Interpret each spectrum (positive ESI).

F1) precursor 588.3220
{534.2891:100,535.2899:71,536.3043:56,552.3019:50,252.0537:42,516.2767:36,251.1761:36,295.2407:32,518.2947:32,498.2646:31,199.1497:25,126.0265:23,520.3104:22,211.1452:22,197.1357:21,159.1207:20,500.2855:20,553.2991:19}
Best ion formula, uncertain: C29H50NO9S+. Class: Steroids and steroid derivatives. Retention 4.6 min.

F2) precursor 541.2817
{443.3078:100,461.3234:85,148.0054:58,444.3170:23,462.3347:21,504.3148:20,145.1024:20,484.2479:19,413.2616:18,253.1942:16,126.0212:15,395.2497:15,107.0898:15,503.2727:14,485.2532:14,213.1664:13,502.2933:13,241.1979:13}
Ion formula C26H46NaO8S+; adduct and structure open. Class: Steroids and steroid derivatives. A better scan would help confirm this. Retention 4.6 min.

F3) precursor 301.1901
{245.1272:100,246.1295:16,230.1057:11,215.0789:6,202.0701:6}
Likely formula C18H24N2O2 ([M+H]+, ion C18H25N2O2+). Retention 4.7 min.

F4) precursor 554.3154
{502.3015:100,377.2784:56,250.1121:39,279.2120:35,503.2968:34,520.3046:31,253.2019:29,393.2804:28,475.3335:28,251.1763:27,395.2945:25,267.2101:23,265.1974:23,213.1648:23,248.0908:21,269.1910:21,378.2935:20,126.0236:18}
Peaks explained: 503.2968 C29H43O7+, 250.1121 C10H20NO4S+. Best ion formula, uncertain: C29H48NO7S+. Retention 4.8 min.

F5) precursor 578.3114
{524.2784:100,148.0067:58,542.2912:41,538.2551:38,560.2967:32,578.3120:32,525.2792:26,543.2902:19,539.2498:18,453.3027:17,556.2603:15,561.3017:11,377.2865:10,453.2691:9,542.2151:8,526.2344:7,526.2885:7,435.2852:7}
Fragments: 560.2967 C29H47NNaO6S+, 148.0067 C4H6NO3S+. Likely formula C29H49NO7S ([M+Na]+, ion C29H49NNaO7S+). Class: Steroids and steroid derivatives. Retention 4.8 min.
Candidates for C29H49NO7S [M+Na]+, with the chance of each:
CC(=CCCC(C)C1CCC2C3C(O)CC4CC(O)CCC4(C)C3CC(O)C12C)C(=O)NCCS(=O)(=O)O (in silico), p=0.14
other, p=0.86

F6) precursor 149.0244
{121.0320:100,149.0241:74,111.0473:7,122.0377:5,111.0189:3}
Best ion formula, uncertain: C8H5O3+. A better scan would help confirm this. Retention 4.9 min.

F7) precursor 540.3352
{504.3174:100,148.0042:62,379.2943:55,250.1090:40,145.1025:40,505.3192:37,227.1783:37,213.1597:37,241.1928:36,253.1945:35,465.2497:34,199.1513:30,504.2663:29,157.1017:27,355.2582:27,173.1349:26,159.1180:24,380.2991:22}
Peaks explained: 504.3174 C29H46NO4S+, 227.1783 C17H23+, 145.1025 C11H13+. Best ion formula, uncertain: C29H50NO6S+. Retention 4.9 min.

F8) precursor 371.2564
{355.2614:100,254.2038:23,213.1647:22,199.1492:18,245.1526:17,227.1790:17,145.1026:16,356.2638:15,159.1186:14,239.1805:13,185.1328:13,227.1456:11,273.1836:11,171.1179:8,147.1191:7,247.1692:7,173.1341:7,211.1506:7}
Ion formula C24H35O3+; adduct and structure open. Class: Steroids and steroid derivatives. Retention 4.9 min.

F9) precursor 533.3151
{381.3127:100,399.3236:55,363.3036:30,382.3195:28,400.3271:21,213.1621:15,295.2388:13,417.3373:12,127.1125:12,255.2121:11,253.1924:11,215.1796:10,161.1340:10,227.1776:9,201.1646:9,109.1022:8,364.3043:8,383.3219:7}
Ion formula C27H49O8S+; adduct and structure open. Some main peaks are unassigned, so the spectrum may be mixed. Retention 4.9 min.

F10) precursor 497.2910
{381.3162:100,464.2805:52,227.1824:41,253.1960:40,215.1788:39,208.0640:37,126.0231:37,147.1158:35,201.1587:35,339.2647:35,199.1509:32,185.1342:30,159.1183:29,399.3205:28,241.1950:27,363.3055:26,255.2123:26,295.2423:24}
Peaks explained: 381.3162 C24H45OS+, 339.2647 C24H35O+, 227.1824 C14H27S+, 215.1788 C16H23+, 199.1509 C12H23S+, 147.1158 C11H15+. Best ion formula, uncertain: C27H45O6S+. Class: Steroids and steroid derivatives. Retention 4.9 min.
Candidates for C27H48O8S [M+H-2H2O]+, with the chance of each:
CC(CCCC(C)(O)COS(=O)(=O)O)C1CCC2C3C(O)CC4CC(O)CCC4(C)C3CC(O)C12C, p=0.30
other, p=0.70

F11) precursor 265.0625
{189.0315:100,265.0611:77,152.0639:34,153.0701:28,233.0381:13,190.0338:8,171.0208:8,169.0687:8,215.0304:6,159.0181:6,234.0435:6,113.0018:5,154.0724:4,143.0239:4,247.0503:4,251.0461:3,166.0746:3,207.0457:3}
Tentatively methyl diphenyl phosphate, COP(=O)(Oc1ccccc1)Oc1ccccc1 (C13H13O4P, [M+H]+). Retention 5.0 min.
Candidates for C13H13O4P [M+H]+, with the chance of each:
methyl diphenyl phosphate, COP(=O)(Oc1ccccc1)Oc1ccccc1, p=0.69
other, p=0.31

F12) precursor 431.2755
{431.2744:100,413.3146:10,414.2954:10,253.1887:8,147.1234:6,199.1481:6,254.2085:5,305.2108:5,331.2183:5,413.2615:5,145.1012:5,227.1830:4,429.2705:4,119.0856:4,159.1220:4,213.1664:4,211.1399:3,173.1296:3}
Ion formula C24H40NaO5+; adduct and structure open. A better scan would help confirm this. Retention 5.0 min.

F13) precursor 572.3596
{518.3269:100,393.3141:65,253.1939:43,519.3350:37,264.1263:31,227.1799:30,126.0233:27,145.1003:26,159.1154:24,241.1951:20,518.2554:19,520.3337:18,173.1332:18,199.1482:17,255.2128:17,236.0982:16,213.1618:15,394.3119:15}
Likely formula C30H53NO7S ([M+H]+, ion C30H54NO7S+). A better scan would help confirm this. Retention 5.2 min.
Candidates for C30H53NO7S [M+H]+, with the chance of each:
CC(CCC(C)C1CCC2C3C(O)CC4CC(O)CCC4(C)C3CC(O)C12C)C(C)C(=O)NCCS(=O)(=O)O (in silico), p=0.10
CC(C)C(CCC(C)C1CCC2C3C(O)CC4CC(O)CCC4(C)C3CC(O)C12C)C(=O)NCCS(=O)(=O)O (in silico), p=0.03
other, p=0.87

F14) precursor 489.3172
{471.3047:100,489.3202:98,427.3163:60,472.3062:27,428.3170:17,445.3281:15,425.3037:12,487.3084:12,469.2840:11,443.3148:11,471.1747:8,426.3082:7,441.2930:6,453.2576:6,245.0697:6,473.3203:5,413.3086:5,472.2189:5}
Likely formula C27H46O6 ([M+Na]+, ion C27H46NaO6+). Retention 5.2 min.
Candidates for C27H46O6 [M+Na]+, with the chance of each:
CC(CCC(O)C(C)C(=O)O)C1CCC2C3C(O)CC4CC(O)CCC4(C)C3CC(O)C12C, p=0.07
CC(CCCC(C)(O)C(=O)O)C1CCC2C3C(O)CC4CC(O)CCC4(C)C3CC(O)C12C, p=0.05
other, p=0.88

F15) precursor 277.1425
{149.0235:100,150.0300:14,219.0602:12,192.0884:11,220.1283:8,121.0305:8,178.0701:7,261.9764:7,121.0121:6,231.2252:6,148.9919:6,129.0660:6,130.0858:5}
Best ion formula, uncertain: C16H21O4+. A better scan would help confirm this. Retention 5.2 min.

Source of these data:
Source given for the study: animalia
Mass spectrometer: maXis
Preparation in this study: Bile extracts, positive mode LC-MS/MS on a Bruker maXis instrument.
Material: bile
Method: positive mode LC-MS/MS, maXis
Project: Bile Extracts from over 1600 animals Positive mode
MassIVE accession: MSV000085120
